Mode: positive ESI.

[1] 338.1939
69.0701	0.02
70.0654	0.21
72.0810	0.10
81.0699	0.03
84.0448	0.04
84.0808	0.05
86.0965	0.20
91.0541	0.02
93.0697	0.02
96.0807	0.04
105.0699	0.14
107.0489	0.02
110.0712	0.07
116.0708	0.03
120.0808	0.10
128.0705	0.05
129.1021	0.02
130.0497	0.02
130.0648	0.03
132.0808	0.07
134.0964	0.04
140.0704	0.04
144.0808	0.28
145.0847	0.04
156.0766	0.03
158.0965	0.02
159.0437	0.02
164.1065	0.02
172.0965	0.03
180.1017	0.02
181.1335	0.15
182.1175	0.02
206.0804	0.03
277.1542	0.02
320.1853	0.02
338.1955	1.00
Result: Ranked ion formulas (unconfirmed): C14H24N7O3+ 0.19. Small ions: 158.0965 C11H12N+, 144.0808 C10H10N+, 140.0704 C7H10NO2+, 134.0964 C9H12N+, 132.0808 C9H10N+, 130.0648 C9H8N+, 130.0497 C5H8NO3+, 129.1021 C6H13N2O+, 128.0705 C6H10NO2+, 120.0808 C8H10N+, 116.0708 C5H10NO2+, 110.0712 C5H8N3+, 107.0489 C7H7O+, 105.0699 C8H9+, 96.0807 C6H10N+, 93.0697 C7H9+, 91.0541 C7H7+, 86.0965 C5H12N+, 84.0808 C5H10N+, 84.0448 C4H6NO+, 81.0699 C6H9+, 72.0810 C4H10N+, 70.0654 C4H8N+, 69.0701 C5H9+. Possible markers: 120.0808 (phenylalanine immonium), 110.0712 (histidine immonium), 86.0965 (leucine or isoleucine immonium). Eluted at 142 s.

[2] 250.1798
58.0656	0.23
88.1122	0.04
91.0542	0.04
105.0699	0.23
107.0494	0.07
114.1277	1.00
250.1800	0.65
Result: Ion C15H24NO2+, likely [M+H]+ of C15H23NO2; structure open. (p = 0.89). Eluted at 143 s.
Annotated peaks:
- 250.1800: C15H24NO2+ (precursor)
- 114.1277: C7H16N+
- 107.0494: C7H7O+
- 105.0699: C8H9+
- 91.0542: C7H7+
- 88.1122: C5H14N+
- 58.0656: C3H8N+

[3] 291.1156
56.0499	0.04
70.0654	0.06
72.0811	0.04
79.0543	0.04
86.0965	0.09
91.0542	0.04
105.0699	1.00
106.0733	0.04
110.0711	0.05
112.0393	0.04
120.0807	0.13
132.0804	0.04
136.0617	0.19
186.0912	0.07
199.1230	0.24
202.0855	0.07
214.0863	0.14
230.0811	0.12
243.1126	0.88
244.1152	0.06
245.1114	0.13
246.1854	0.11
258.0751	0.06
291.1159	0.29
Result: Ranked ion formulas (unconfirmed): C15H19N2O2S+ 0.80; C10H20ClN6S+ 0.08. If right, neutral C15H18N2O2S, [M+H]+. If C15H19N2O2S+: main product ions: 245.1114 C14H17N2S+, 243.1126 C14H15N2O2+, 214.0863 C13H12NO2+, 202.0855 C12H12NO2+, 199.1230 C13H15N2+, 186.0912 C12H12NO+, 132.0804 C9H10N+, 120.0807 C8H10N+, 112.0393 C5H6NO2+, 105.0699 C8H9+, 91.0542 C7H7+, 86.0965 C5H12N+, 79.0543 C6H7+, 72.0811 C4H10N+, 70.0654 C4H8N+, 56.0499 C3H6N+. Neutral losses: CH2O2 to 245.1114, CH4S to 243.1126. Eluted at 143 s.

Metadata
Source given for the study: environmental samples
Instrument: Q Exactive
Preparation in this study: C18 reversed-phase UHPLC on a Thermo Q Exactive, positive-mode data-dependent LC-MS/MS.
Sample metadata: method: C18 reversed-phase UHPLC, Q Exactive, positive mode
Title: EMP 500 Metabolomics
Tags: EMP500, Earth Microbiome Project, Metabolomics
